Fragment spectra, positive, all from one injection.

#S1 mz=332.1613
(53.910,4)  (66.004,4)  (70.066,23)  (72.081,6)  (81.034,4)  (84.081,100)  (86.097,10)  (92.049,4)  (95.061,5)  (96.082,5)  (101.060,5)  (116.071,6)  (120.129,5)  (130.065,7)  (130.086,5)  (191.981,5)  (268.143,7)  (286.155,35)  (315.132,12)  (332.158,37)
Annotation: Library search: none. Formula candidates: C17H22N3O4+, score 0.62. If right, neutral C17H21N3O4, [M+H]+. If C17H22N3O4+: assigned ions: 286.155 C16H20N3O2+, 130.086 C6H12NO2+, 130.065 C9H8N+, 116.071 C5H10NO2+, 101.060 C5H9O2+, 96.082 C6H10N+, 95.061 C5H7N2+, 92.049 C6H6N+, 86.097 C5H12N+, 84.081 C5H10N+, 81.034 C5H5O+, 72.081 C4H10N+, 70.066 C4H8N+. It comes off at 2.1 min.

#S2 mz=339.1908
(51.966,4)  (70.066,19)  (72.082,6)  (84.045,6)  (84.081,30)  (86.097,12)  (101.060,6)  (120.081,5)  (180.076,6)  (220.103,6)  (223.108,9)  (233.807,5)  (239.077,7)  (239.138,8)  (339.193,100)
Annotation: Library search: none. Formula: undetermined. Small ions: 120.081 C8H10N+, 101.060 C5H9O2+, 86.097 C5H12N+, 84.081 C5H10N+, 84.045 C4H6NO+. Often a marker: 120.081 (phenylalanine immonium), 86.097 (leucine or isoleucine immonium), 84.081 (lysine or pipecolate immonium); isomers are possible. It comes off at 2.0 min.

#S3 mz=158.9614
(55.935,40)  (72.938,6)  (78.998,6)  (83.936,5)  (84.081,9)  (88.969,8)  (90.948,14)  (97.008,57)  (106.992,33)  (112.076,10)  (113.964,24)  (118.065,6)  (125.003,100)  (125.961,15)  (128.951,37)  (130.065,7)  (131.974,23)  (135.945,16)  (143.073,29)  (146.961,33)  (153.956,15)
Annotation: Reads as inorganic or metal-containing ion. It comes off at 1.9 min.

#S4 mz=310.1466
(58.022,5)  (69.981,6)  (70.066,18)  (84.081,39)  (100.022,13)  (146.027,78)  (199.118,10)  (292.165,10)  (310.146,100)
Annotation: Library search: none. Formula candidates: C16H24NO3S+, score 0.83. If right, neutral C16H23NO3S, [M+H]+. If C16H24NO3S+: fragments: 146.027 C5H8NO2S+, 100.022 C4H6NS+, 84.081 C5H10N+, 70.066 C4H8N+. It comes off at 1.9 min.

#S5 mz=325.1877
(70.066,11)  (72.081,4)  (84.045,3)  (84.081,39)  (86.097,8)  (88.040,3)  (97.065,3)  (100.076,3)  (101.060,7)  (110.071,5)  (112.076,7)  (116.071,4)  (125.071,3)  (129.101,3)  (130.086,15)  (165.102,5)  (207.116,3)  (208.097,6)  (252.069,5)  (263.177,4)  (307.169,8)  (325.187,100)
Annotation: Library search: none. Formula: undetermined. Small ions: 165.102 C9H13N2O+, 130.086 C6H12NO2+, 125.071 C6H9N2O+, 116.071 C5H10NO2+, 112.076 C6H10NO+, 110.071 C5H8N3+, 101.060 C5H9O2+, 100.076 C5H10NO+, 97.065 C6H9O+, 88.040 C3H6NO2+, 86.097 C5H12N+, 84.081 C5H10N+, 84.045 C4H6NO+, 72.081 C4H10N+, 70.066 C4H8N+. Often a marker: 86.097 (leucine or isoleucine immonium), 84.081 (lysine or pipecolate immonium), 70.066 (proline immonium); isomers are possible. It comes off at 2.1 min.

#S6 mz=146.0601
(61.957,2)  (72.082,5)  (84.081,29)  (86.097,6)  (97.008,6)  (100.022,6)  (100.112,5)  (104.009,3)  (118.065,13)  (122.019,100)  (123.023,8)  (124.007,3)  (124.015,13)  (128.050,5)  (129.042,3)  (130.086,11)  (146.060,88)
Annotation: Ion formula probably C9H8NO+. May be an in-source fragment. Some main peaks are unassigned, so the spectrum may be mixed. It comes off at 1.9 min.

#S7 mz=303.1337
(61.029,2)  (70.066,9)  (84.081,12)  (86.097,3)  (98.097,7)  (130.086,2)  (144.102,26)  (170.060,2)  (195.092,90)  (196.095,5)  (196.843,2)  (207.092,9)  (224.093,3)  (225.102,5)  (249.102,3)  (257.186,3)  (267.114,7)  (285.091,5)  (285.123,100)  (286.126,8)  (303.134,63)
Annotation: [M+H]+ of C16H18N2O4; best candidate, uncertain: Aspergillspin B, OCC(O)C(O)CC(O)c1nccc2c1[nH]c1ccccc12. It comes off at 2.0 min.
Peak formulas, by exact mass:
  70.066: C4H8N+
  84.081: C5H10N+
  98.097: C6H12N+
  144.102: C7H14NO2+
  195.092: C13H11N2+
  207.092: C14H11N2+ (C2H8O4 lost)
  225.102: C14H13N2O+ (C2H6O3 lost)
  267.114: C16H15N2O2+ (2 H2O lost)
  285.123: C16H17N2O3+ (H2O lost)
  303.134: precursor
Ranked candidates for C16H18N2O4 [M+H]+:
  Aspergillspin B, OCC(O)C(O)CC(O)c1nccc2c1[nH]c1ccccc12 (54%)
  other (46%)

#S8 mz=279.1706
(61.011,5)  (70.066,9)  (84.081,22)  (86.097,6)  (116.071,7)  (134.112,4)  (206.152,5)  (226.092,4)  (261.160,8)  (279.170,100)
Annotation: Ion formula probably C15H23N2O3+. It comes off at 2.1 min.
Peak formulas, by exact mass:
  70.066: C4H8N+
  84.081: C5H10N+
  86.097: C5H12N+
  116.071: C5H10NO2+
  261.160: C15H21N2O2+ (H2O lost)
  279.170: precursor

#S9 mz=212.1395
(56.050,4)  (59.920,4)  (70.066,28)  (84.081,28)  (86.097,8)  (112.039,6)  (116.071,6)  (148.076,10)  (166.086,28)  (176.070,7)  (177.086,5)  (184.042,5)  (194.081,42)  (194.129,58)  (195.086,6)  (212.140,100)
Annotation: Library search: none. Formula: undetermined. Neutral losses: H2O to 194.129. Small ions: 116.071 C5H10NO2+, 112.039 C5H6NO2+, 86.097 C5H12N+, 84.081 C5H10N+. Often a marker: 84.081 (lysine or pipecolate immonium); isomers are possible. It comes off at 2.0 min.

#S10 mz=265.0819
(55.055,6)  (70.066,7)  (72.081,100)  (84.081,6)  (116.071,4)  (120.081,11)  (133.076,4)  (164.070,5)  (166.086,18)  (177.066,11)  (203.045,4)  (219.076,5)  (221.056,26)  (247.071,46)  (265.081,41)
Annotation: Ion formula probably C12H13N2O5+. It comes off at 1.9 min.
Peak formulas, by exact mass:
  55.055: C4H7+
  70.066: C4H8N+
  120.081: C8H10N+
  164.070: C9H10NO2+
  166.086: C9H12NO2+ (C3HNO3 lost)
  177.066: C9H9N2O2+ (C3H4O3 lost)
  221.056: C10H9N2O4+ (C2H4O lost)
  247.071: C12H11N2O4+ (H2O lost)
  265.081: precursor

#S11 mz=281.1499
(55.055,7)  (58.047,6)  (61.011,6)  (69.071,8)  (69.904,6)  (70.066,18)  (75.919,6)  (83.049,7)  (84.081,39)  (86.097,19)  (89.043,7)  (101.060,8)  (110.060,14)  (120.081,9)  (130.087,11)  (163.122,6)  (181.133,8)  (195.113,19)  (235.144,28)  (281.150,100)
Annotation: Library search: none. Formula candidates: C14H21N2O4+, score 0.67. If right, neutral C14H20N2O4, [M+H]+. If C14H21N2O4+: fragments: 235.144 C13H19N2O2+, 195.113 C10H15N2O2+, 130.087 C6H12NO2+, 120.081 C8H10N+, 110.060 C6H8NO+, 101.060 C5H9O2+, 86.097 C5H12N+, 84.081 C5H10N+, 83.049 C5H7O+, 70.066 C4H8N+, 69.071 C5H9+, 55.055 C4H7+. It comes off at 2.1 min.

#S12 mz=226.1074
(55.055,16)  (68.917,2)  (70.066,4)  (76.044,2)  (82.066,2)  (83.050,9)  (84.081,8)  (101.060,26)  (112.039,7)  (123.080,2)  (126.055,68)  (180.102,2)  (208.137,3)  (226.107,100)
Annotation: Ion C11H16NO4+, likely [M+H]+ of C11H15NO4; structure open. A better scan would help confirm this. It comes off at 1.9 min.
Peak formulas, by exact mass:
  55.055: C4H7+
  70.066: C4H8N+
  83.050: C5H7O+
  84.081: C5H10N+
  101.060: C5H9O2+
  112.039: C5H6NO2+
  126.055: C6H8NO2+
  226.107: precursor
Ranked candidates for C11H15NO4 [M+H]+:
  5-(3-hydroxy-2-methyl-4-oxo-1-pyridinyl)pentanoic acid, Cc1c(O)c(=O)ccn1CCCCC(=O)O (13%)
  Cc1cc(O)cc(=O)n1CCCCC(=O)O (in silico) (5%)
  other (82%)

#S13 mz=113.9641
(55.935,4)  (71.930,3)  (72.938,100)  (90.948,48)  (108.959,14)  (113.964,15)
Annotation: Reads as iron adduct ion (FeC2H4NO+). It comes off at 2.0 min.

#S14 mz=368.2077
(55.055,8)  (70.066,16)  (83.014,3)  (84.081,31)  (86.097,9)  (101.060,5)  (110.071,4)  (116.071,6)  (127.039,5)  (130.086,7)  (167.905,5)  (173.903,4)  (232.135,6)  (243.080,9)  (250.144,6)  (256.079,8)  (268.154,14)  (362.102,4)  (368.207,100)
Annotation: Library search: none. Formula candidates: C19H30NO6+, score 0.10. Small ions: 127.039 C6H7O3+, 116.071 C5H10NO2+, 110.071 C5H8N3+, 101.060 C5H9O2+, 86.097 C5H12N+, 84.081 C5H10N+, 70.066 C4H8N+. Often a marker: 86.097 (leucine or isoleucine immonium), 84.081 (lysine or pipecolate immonium), 70.066 (proline immonium); isomers are possible. It comes off at 2.1 min.

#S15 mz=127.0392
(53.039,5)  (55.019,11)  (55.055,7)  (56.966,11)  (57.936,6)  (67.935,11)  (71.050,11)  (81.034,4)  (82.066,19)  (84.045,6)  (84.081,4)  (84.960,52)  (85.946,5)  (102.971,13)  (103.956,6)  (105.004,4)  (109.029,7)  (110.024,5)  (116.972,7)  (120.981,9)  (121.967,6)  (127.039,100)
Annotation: Composition C6H7O3+; not identified further. A better scan would help confirm this. It comes off at 1.8 min.

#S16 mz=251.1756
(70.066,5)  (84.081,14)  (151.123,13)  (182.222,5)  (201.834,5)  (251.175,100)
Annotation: Ion formula probably C14H23N2O2+. It comes off at 1.8 min.
Peak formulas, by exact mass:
  70.066: C4H8N+
  84.081: C5H10N+
  151.123: C9H15N2+
  251.175: precursor

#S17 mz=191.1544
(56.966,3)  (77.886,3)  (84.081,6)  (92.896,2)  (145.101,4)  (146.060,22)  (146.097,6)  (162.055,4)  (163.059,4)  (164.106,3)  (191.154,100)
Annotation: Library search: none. Formula: undetermined. Neutral losses: C2H7N to 146.097. Small ions: 146.097 C10H12N+, 145.101 C11H13+, 84.081 C5H10N+. Often a marker: 84.081 (lysine or pipecolate immonium); isomers are possible. It comes off at 1.9 min.

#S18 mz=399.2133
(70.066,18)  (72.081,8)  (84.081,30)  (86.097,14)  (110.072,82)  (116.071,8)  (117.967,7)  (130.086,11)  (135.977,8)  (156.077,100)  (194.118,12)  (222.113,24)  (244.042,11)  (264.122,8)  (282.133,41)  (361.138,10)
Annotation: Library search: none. Formula: undetermined. Small ions: 156.077 C6H10N3O2+, 116.071 C5H10NO2+, 110.072 C5H8N3+, 86.097 C5H12N+, 84.081 C5H10N+, 72.081 C4H10N+, 70.066 C4H8N+. Often a marker: 110.072 (histidine immonium), 84.081 (lysine or pipecolate immonium), 70.066 (proline immonium); isomers are possible. It comes off at 2.0 min.

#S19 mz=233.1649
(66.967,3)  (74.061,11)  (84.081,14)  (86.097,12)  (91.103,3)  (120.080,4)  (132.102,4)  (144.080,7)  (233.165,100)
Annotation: Ion C14H21N2O+, likely [M+H]+ of C14H20N2O; structure open. A better scan would help confirm this. It comes off at 2.0 min.
Peak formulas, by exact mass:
  74.061: C3H8NO+
  84.081: C5H10N+
  86.097: C5H12N+
  120.080: C8H10N+
  144.080: C10H10N+ (C4H11NO lost)
  233.165: precursor
Ranked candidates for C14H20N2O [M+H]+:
  Cc1cccc(C)c1NC(=O)C1CCCCN1 (8%)
  Pyrrocaine, Cc1cccc(C)c1NC(=O)CN1CCCC1 (3%)
  other (89%)

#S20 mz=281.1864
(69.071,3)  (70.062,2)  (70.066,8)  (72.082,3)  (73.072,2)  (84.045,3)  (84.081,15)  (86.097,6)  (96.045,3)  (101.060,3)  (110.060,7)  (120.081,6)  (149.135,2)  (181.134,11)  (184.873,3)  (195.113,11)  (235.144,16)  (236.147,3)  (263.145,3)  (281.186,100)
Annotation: Ion formula probably C15H25N2O3+. It comes off at 2.0 min.
Peak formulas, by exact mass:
  69.071: C5H9+
  70.066: C4H8N+
  72.082: C4H10N+
  84.045: C4H6NO+
  84.081: C5H10N+
  86.097: C5H12N+
  96.045: C5H6NO+
  101.060: C5H9O2+
  110.060: C6H8NO+
  120.081: C8H10N+
  181.134: C10H17N2O+
  195.113: C10H15N2O2+ (C5H10O lost)
  235.144: C13H19N2O2+ (C2H6O lost)
  281.186: precursor

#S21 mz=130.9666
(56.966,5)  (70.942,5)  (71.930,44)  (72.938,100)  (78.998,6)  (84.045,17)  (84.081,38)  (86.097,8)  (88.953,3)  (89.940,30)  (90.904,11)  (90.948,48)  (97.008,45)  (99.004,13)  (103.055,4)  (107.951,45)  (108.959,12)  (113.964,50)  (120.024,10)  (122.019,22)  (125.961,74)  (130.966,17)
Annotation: Reads as inorganic or metal-containing ion. It comes off at 1.8 min.

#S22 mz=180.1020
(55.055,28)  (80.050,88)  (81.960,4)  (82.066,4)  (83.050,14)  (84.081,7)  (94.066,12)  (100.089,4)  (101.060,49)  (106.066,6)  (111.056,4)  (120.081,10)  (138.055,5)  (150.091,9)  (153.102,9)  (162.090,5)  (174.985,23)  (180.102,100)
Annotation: [M]+ of C10H14NO2; best candidate, uncertain: carboxybutylpyridinium, O=C(O)CCCC[n+]1ccccc1. It comes off at 2.1 min.
Peak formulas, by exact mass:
  55.055: C4H7+
  80.050: C5H6N+
  82.066: C5H8N+ (C5H6O2 lost)
  83.050: C5H7O+ (C5H7NO lost)
  84.081: C5H10N+ (C5H4O2 lost)
  94.066: C6H8N+ (C4H6O2 lost)
  101.060: C5H9O2+ (C5H5N lost)
  106.066: C7H8N+ (C3H6O2 lost)
  120.081: C8H10N+ (C2H4O2 lost)
  138.055: C7H8NO2+ (C3H6 lost)
  150.091: C9H12NO+ (CH2O lost)
  180.102: precursor
Ranked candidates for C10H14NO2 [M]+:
  carboxybutylpyridinium, O=C(O)CCCC[n+]1ccccc1 (69%)
  other (31%)

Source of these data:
Source: Rattus norvegicus
Acquired on: Q Exactive
Study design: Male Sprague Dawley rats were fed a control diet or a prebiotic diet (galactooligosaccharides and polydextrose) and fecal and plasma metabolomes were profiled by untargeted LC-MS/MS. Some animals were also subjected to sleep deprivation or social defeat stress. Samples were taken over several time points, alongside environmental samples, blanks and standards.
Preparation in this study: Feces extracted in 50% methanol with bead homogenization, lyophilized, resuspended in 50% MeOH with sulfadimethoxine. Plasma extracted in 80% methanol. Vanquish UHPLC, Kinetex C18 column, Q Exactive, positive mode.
Run details: method: C18 reverse phase, positive mode, Q Exactive; strain: Sprague Dawley; extract: methanol-water methanol-water (1:1); material: feces; latitude and longitude as deposited: 42.06 N, 87.67 W; treatment: prebiotic diet (GOS and polydextrose); time: time point 1
Dataset: ONR Primary - Stool and Plasma
MassIVE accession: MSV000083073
